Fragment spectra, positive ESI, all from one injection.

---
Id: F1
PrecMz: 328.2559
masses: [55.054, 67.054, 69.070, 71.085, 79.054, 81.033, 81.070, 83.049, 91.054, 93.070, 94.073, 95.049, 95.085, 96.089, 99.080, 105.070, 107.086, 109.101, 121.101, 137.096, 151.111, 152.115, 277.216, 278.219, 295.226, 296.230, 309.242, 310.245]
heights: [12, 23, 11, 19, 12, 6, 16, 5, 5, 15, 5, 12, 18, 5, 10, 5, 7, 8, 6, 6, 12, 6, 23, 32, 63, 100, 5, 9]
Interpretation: C19H35O4+; most likely C19H34O4 as [M+H]+. No structure assigned. The selected precursor is its M+1 isotope peak. (p = 0.89). tR 7.6 min.

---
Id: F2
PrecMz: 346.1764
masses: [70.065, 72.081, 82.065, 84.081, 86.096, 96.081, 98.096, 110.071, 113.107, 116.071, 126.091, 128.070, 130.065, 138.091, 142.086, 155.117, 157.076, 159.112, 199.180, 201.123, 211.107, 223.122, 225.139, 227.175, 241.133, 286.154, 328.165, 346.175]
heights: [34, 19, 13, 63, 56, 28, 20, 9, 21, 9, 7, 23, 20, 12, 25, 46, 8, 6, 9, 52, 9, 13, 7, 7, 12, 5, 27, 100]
ann: ["C4H8N+", "C4H10N+", "C5H8N+", "C5H10N+", "C5H12N+", "C6H10N+", "C6H12N+", "C5H8N3+", "C6H13N2+", "C5H10NO2+", "C7H12NO+", "C6H10NO2+", "C9H8N+", "C8H12NO+", "C7H12NO2+", "C8H15N2O+", "C10H9N2+", "C7H15N2O2+", null, "C9H17N2O3+", "C10H15N2O3+", "C15H15N2+", "C15H17N2+", null, "C15H17N2O+", "C16H20N3O2+", "C18H22N3O3+", "C18H24N3O4+ precursor"]
Interpretation: Tentative composition C18H24N3O4+. (p = 0.70). tR 3.6 min.
Candidates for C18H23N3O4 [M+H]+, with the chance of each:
  CC(=O)NC(CCCCNCC(=O)c1c[nH]c2ccccc12)C(=O)O (in silico), p=0.16
  other, p=0.84

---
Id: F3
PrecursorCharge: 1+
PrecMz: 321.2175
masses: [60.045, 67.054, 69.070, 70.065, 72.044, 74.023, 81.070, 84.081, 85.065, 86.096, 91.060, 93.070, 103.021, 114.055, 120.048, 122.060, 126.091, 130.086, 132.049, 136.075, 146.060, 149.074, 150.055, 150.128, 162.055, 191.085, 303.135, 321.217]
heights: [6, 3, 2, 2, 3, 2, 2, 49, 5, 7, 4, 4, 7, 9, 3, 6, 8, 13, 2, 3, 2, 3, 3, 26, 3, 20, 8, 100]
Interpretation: Fragments with one fitting formula: 150.128 C10H16N+, 136.075 C8H10NO+, 130.086 C6H12NO2+, 126.091 C7H12NO+, 122.060 C7H8NO+, 114.055 C5H8NO2+, 93.070 C7H9+, 86.096 C5H12N+, 85.065 C5H9O+, 84.081 C5H10N+, 81.070 C6H9+, 72.044 C3H6NO+, 67.054 C5H7+, 60.045 C2H6NO+. Ranked ion formulas (unconfirmed): C18H29N2O3+, score 0.08. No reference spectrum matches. tR 4.0 min.

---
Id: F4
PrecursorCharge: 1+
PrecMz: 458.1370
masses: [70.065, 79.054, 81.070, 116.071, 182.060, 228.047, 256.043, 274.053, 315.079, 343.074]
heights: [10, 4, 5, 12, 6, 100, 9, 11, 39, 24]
ann: ["C4H8N+", "C6H7+", "C6H9+", "C5H10NO2+", null, "C13H10NOS+", "C14H10NO2S+", "C14H12NO3S+", "C16H15N2O3S+", "C17H15N2O4S+"]
Interpretation: Tentative composition C22H24N3O6S+. Likely class: Carboxylic acids and derivatives. (p = 0.65). tR 5.2 min.
Candidates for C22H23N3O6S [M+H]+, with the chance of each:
  O=C(NC(CO)C(=O)N1CCCC1C(=O)O)C1CSC(c2ccc3ccccc3c2O)=N1 (in silico), p=0.16
  other, p=0.84

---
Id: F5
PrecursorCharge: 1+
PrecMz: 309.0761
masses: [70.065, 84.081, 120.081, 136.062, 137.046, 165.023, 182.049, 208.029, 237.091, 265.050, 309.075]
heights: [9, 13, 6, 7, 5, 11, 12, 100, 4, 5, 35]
ann: ["C4H8N+", "C5H10N+", "C8H10N+", "C5H6N5+", "C5H5N4O+", "C6H5N4S+", "C6H8N5S+", "C7H6N5OS+", "C9H13N6S+", "C9H9N6O2S+", "C11H13N6O3S+ precursor"]
Interpretation: Tentative composition C11H13N6O3S+. Likely class: Carboxylic acids and derivatives. (p = 0.80). tR 3.4 min.

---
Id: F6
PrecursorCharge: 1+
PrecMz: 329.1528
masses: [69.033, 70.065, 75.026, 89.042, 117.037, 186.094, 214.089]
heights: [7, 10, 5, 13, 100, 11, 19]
ann: ["C4H5O+", "C4H8N+", "C3H7S+", "C4H9S+", "C5H9OS+", "C9H16NOS+", "C10H16NO2S+"]
Interpretation: Tentative composition C15H25N2O4S+. This ion alone may not settle the call. (p = 0.75). tR 4.4 min.

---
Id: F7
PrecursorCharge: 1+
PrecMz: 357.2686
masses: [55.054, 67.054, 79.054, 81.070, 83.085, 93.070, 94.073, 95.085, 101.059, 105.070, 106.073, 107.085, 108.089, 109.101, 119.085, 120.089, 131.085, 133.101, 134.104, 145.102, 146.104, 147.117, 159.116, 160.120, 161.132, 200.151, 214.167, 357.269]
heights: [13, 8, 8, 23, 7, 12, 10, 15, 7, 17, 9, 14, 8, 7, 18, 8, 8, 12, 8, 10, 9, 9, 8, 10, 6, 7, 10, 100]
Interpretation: Fragments with one fitting formula: 147.117 C11H15+, 145.102 C11H13+, 133.101 C10H13+, 131.085 C10H11+, 119.085 C9H11+, 109.101 C8H13+, 107.085 C8H11+, 105.070 C8H9+, 101.059 C5H9O2+, 95.085 C7H11+, 93.070 C7H9+, 83.085 C6H11+, 81.070 C6H9+, 79.054 C6H7+, 67.054 C5H7+, 55.054 C4H7+. No formula scored well. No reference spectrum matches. tR 6.1 min.

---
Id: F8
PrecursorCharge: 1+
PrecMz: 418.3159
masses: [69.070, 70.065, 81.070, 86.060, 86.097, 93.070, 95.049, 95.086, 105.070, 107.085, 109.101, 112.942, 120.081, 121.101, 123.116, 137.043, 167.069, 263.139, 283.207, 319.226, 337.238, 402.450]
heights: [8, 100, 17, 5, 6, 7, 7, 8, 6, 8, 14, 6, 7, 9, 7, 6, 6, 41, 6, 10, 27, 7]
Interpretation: Fragments with one fitting formula: 123.116 C9H15+, 121.101 C9H13+, 120.081 C8H10N+, 109.101 C8H13+, 107.085 C8H11+, 105.070 C8H9+, 95.086 C7H11+, 93.070 C7H9+, 86.097 C5H12N+, 86.060 C4H8NO+, 81.070 C6H9+, 70.065 C4H8N+, 69.070 C5H9+. No formula scored well. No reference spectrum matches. tR 5.2 min.

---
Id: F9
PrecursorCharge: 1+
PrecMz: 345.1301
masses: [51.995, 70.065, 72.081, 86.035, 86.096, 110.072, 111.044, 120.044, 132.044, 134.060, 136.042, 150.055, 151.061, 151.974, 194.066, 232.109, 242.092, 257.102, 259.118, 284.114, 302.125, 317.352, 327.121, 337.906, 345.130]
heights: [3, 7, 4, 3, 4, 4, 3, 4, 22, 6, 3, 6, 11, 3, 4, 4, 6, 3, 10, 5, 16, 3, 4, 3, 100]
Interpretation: Precursor loses HNCO to 302.125. Fragments with one fitting formula: 151.061 C6H7N4O+, 111.044 C6H7O2+, 86.096 C5H12N+, 72.081 C4H10N+, 70.065 C4H8N+. Ranked ion formulas (unconfirmed): C15H17N6O4+, score 0.47. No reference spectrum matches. tR 1.7 min.

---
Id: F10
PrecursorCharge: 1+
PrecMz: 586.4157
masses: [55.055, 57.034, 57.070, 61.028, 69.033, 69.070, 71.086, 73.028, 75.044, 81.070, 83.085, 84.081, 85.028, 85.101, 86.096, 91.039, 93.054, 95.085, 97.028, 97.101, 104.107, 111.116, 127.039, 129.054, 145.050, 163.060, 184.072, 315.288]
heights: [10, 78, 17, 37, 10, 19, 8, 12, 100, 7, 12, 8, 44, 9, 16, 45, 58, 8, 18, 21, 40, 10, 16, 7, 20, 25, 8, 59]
ann: ["C4H7+", "C3H5O+", "C4H9+", "C2H5O2+", "C4H5O+", "C5H9+", "C5H11+", "C3H5O2+", "C3H7O2+", "C6H9+", "C6H11+", null, "C4H5O2+", "C6H13+", null, "C3H7O3+", "C3H9O3+", "C7H11+", "C5H5O2+", "C7H13+", null, "C8H15+", "C6H7O3+", "C6H9O3+", "C6H9O4+", "C6H11O5+", null, "C19H39O3+"]
Interpretation: Tentative composition C28H60NO11+. (p = 0.69). tR 7.5 min.

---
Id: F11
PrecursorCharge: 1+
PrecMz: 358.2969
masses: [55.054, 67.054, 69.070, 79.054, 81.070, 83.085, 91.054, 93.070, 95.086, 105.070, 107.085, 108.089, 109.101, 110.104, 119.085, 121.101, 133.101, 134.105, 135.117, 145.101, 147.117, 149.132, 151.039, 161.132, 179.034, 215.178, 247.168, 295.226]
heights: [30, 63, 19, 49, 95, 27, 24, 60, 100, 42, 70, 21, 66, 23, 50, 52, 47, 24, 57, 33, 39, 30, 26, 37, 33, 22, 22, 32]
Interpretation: Fragments with one fitting formula: 149.132 C11H17+, 147.117 C11H15+, 145.101 C11H13+, 135.117 C10H15+, 133.101 C10H13+, 121.101 C9H13+, 119.085 C9H11+, 109.101 C8H13+, 107.085 C8H11+, 105.070 C8H9+, 95.086 C7H11+, 93.070 C7H9+, 91.054 C7H7+, 83.085 C6H11+, 81.070 C6H9+, 79.054 C6H7+, 69.070 C5H9+, 67.054 C5H7+, 55.054 C4H7+. No formula scored well. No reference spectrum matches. tR 6.9 min.

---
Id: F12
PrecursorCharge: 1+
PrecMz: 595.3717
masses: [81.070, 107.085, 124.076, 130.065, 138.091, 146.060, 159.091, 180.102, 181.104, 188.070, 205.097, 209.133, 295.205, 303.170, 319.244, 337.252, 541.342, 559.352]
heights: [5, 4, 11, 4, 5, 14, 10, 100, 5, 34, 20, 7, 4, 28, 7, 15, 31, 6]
ann: ["C6H9+", "C8H11+", "C7H10NO+", "C9H8N+", "C8H12NO+", "C9H8NO+", "C10H11N2+", "C10H14NO2+", null, "C11H10NO2+", "C11H13N2O2+", "C16H17+", "C21H27O+", "C17H23N2O3+", null, "C24H33O+", "C35H45N2O3+", "C35H47N2O4+"]
Interpretation: Likely Trp-CA, CC(CCC(=O)NC(Cc1c[nH]c2ccccc12)C(=O)O)C1CCC2C3C(O)CC4CC(O)CCC4(C)C3CC(O)C12C or a close isomer (C35H50N2O6, [M+H]+). Likely class: Steroids and steroid derivatives. (p = 0.71). tR 6.3 min.
Candidates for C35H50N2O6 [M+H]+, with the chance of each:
  Trp-CA, CC(CCC(=O)NC(Cc1c[nH]c2ccccc12)C(=O)O)C1CCC2C3C(O)CC4CC(O)CCC4(C)C3CC(O)C12C, p=0.21
  other, p=0.79

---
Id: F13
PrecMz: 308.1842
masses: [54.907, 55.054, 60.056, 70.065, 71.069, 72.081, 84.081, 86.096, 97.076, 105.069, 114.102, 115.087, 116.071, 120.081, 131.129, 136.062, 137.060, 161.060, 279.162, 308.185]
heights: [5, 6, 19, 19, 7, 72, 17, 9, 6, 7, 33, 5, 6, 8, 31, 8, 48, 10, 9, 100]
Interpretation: Fragments with one fitting formula: 136.062 C5H6N5+, 131.129 C5H15N4+, 120.081 C8H10N+, 116.071 C5H10NO2+, 115.087 C5H11N2O+, 114.102 C5H12N3+, 105.069 C8H9+, 97.076 C5H9N2+, 86.096 C5H12N+, 84.081 C5H10N+, 72.081 C4H10N+, 70.065 C4H8N+, 55.054 C4H7+. No formula scored well. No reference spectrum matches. tR 3.6 min.

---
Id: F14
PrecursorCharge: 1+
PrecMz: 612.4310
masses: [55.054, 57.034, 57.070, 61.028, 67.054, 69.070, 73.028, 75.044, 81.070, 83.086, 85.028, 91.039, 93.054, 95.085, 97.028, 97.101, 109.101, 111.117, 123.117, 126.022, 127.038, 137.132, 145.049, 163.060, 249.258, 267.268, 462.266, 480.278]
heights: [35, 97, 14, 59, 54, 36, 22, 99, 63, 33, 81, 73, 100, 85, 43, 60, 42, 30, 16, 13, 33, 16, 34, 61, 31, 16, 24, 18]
ann: ["C4H7+", "C3H5O+", "C4H9+", "C2H5O2+", "C5H7+", "C5H9+", "C3H5O2+", "C3H7O2+", "C6H9+", "C6H11+", "C4H5O2+", "C3H7O3+", "C3H9O3+", "C7H11+", "C5H5O2+", "C7H13+", "C8H13+", "C8H15+", "C9H15+", null, "C6H7O3+", "C10H17+", "C6H9O4+", "C6H11O5+", "C18H33+", "C18H35O+", null, null]
Interpretation: C30H62NO11+; most likely C30H58O11 as [M+NH4]+. No structure assigned. (p = 0.81). tR 7.6 min.

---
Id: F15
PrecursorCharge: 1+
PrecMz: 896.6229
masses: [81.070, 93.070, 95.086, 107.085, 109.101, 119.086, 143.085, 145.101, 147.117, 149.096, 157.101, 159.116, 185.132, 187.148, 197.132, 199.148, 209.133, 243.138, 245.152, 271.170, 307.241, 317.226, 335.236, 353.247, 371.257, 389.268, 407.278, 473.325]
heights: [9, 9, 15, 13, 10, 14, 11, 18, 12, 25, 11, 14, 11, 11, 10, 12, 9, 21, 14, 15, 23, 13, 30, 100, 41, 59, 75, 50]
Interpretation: Fragments with one fitting formula: 159.116 C12H15+, 157.101 C12H13+, 149.096 C10H13O+, 147.117 C11H15+, 145.101 C11H13+, 143.085 C11H11+, 119.086 C9H11+, 109.101 C8H13+, 107.085 C8H11+, 95.086 C7H11+, 93.070 C7H9+, 81.070 C6H9+. No formula scored well. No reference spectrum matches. tR 5.8 min.

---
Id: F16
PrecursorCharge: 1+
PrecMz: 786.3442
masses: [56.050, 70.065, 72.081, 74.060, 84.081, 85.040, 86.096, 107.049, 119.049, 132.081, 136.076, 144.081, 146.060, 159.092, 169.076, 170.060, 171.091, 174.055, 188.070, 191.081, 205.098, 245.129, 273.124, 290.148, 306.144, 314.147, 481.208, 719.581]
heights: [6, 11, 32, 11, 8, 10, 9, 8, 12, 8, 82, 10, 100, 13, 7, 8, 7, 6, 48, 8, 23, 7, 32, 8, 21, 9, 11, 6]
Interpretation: Fragments with one fitting formula: 171.091 C11H11N2+, 159.092 C10H11N2+, 144.081 C10H10N+, 136.076 C8H10NO+, 132.081 C9H10N+, 107.049 C7H7O+, 86.096 C5H12N+, 85.040 C3H5N2O+, 84.081 C5H10N+, 74.060 C3H8NO+, 72.081 C4H10N+, 70.065 C4H8N+, 56.050 C3H6N+. No formula scored well. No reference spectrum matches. tR 4.2 min.

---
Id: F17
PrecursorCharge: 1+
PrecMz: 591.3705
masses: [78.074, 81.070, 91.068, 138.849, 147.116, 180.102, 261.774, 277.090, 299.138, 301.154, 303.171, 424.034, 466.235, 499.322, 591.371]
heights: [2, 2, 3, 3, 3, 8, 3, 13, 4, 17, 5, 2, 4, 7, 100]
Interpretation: Fragments with one fitting formula: 147.116 C11H15+, 81.070 C6H9+. No formula scored well. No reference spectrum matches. tR 7.5 min.

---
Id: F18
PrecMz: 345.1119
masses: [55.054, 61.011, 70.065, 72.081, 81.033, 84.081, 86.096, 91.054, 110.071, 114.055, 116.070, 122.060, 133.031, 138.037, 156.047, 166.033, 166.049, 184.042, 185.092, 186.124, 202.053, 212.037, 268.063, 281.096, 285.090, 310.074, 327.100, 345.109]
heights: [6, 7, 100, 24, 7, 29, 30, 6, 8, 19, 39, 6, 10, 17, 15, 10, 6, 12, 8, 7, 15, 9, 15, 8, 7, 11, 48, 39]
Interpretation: Precursor loses H2O + NH3 to 310.074. Fragments with one fitting formula: 122.060 C7H8NO+, 116.070 C5H10NO2+, 114.055 C5H8NO2+, 110.071 C5H8N3+, 91.054 C7H7+, 86.096 C5H12N+, 84.081 C5H10N+, 81.033 C5H5O+, 72.081 C4H10N+, 70.065 C4H8N+, 55.054 C4H7+. Ranked ion formulas (unconfirmed): C14H21N2O6S+, score 0.21. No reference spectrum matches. tR 3.6 min.

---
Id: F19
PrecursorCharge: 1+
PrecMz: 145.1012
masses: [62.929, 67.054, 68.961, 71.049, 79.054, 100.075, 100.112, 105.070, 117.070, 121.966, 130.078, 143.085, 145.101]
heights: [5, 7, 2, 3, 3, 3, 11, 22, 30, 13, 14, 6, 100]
ann: [null, "C5H7+", null, null, "C6H7+", null, null, "C8H9+", "C9H9+", null, "C10H10+•", null, "C11H13+ precursor"]
Interpretation: Tentative composition C11H13+. (p = 0.53). tR 3.9 min.

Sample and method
Source: Mus musculus
Instrument: Q Exactive
This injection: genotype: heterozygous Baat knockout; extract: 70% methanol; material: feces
Dataset: BAAT knockout mouse metabolome
Keywords: Mouse, bile acid, BAAT
Repository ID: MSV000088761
